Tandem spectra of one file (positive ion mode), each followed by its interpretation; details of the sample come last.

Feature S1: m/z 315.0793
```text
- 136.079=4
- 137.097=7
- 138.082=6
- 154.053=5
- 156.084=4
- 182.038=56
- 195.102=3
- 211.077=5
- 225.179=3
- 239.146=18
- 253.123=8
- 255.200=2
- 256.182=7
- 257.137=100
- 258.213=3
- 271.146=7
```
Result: Tentative composition C10H16N2NaO8+. A better scan would help confirm this. Much of the strong signal is not assigned to this ion. Retention time: 177 s.

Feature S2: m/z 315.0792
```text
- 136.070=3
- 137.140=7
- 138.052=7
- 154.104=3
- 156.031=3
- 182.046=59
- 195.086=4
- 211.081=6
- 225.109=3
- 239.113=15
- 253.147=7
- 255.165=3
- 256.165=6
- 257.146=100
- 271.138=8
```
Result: Tentative composition C10H16N2NaO8+. A better scan would help confirm this. Much of the strong signal is not assigned to this ion. Retention time: 178 s.

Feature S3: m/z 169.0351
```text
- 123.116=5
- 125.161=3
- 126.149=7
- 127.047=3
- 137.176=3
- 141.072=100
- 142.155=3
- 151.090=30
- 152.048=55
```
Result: Tentative composition C5H5N4O3+. A better scan would help confirm this. Much of the strong signal is not assigned to this ion. Retention time: 182 s.

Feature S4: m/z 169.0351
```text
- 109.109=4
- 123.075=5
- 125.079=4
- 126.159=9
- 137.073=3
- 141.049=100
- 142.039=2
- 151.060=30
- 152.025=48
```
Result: Tentative composition C5H5N4O3+. A better scan would help confirm this. Much of the strong signal is not assigned to this ion. Retention time: 184 s.

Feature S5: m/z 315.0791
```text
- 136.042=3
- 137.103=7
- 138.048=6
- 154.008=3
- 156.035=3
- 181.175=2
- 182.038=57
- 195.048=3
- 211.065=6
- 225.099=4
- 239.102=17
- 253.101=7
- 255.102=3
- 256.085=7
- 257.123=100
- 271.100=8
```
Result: Tentative composition C10H16N2NaO8+. A better scan would help confirm this. Much of the strong signal is not assigned to this ion. Retention time: 186 s.

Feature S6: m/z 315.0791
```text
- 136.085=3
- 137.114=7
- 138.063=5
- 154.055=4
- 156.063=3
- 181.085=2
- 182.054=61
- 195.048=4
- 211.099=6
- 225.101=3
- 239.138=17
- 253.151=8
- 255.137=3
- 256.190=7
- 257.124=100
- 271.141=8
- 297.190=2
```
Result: Tentative composition C10H16N2NaO8+. A better scan would help confirm this. Much of the strong signal is not assigned to this ion. Retention time: 180 s.

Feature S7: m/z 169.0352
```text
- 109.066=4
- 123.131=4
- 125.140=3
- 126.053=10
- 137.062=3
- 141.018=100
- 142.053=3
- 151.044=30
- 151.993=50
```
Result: [M+H]+ of C5H4N4O3: Uric acid, O=c1[nH]c(=O)c2[nH]c(O)nc2[nH]1. A better scan would help confirm this. Estimated probability 0.92. Retention time: 185 s.
Ranked candidates for C5H4N4O3 [M+H]+: Uric acid, O=c1[nH]c(=O)c2[nH]c(O)nc2[nH]1, p=92% | other, p=8%

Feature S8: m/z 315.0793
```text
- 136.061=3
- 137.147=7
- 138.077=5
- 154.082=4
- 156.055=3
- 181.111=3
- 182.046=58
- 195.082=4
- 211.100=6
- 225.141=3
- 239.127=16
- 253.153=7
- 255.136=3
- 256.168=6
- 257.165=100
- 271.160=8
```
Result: Tentative composition C10H16N2NaO8+. A better scan would help confirm this. Much of the strong signal is not assigned to this ion. Retention time: 176 s.

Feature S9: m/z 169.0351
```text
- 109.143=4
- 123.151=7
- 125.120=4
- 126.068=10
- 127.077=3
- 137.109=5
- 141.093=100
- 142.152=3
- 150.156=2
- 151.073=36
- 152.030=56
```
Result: Tentative composition C5H5N4O3+. A better scan would help confirm this. Much of the strong signal is not assigned to this ion. Retention time: 183 s.

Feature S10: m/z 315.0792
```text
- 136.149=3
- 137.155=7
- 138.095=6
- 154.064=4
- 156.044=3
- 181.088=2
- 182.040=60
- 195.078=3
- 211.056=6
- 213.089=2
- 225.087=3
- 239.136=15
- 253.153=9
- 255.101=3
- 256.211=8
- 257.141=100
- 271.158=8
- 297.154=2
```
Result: Tentative composition C10H16N2NaO8+. A better scan would help confirm this. Much of the strong signal is not assigned to this ion. Retention time: 183 s.

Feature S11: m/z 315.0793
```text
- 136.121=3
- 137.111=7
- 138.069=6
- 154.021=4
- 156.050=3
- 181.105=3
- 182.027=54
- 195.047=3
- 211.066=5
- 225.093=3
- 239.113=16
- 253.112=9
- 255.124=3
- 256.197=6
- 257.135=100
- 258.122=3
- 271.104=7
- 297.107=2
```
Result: Tentative composition C10H16N2NaO8+. A better scan would help confirm this. Much of the strong signal is not assigned to this ion. Retention time: 185 s.

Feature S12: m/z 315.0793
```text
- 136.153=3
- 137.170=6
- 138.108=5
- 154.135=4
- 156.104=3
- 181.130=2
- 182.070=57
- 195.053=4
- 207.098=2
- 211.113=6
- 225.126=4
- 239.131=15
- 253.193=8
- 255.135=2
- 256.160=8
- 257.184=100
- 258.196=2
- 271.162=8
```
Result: Tentative composition C10H16N2NaO8+. A better scan would help confirm this. Much of the strong signal is not assigned to this ion. Retention time: 175 s.

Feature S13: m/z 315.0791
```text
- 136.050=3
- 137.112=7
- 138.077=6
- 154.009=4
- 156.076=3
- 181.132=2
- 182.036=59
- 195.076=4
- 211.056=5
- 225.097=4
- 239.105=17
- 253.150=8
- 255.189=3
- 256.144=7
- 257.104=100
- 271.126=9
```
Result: Tentative composition C10H16N2NaO8+. A better scan would help confirm this. Much of the strong signal is not assigned to this ion. Retention time: 184 s.

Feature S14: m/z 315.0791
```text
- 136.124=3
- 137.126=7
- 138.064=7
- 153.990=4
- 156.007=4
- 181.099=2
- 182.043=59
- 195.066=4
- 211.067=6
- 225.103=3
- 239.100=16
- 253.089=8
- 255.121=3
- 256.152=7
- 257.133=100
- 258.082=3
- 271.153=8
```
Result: Tentative composition C10H16N2NaO8+. A better scan would help confirm this. Much of the strong signal is not assigned to this ion. Retention time: 182 s.

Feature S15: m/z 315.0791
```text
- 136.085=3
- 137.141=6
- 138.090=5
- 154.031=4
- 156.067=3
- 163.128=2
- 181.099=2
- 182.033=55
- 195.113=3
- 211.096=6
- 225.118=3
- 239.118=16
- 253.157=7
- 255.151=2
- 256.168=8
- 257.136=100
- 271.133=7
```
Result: Tentative composition C10H16N2NaO8+. A better scan would help confirm this. Much of the strong signal is not assigned to this ion. Retention time: 181 s.

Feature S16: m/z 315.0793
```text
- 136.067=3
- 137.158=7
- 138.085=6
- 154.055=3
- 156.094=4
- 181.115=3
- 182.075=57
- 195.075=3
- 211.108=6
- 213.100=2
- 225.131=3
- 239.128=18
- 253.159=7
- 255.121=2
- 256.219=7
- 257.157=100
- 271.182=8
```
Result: Tentative composition C10H16N2NaO8+. A better scan would help confirm this. Much of the strong signal is not assigned to this ion. Retention time: 179 s.

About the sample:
Organism: Homo sapiens
Mass spectrometer: LTQ Orbitrap Velos (Thermo Scientific)
Preparation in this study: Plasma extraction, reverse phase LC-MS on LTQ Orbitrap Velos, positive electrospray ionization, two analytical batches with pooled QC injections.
Material: maternal plasma
Dataset: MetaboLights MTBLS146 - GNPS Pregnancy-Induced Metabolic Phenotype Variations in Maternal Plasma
Keywords: Homo sapiens
Repository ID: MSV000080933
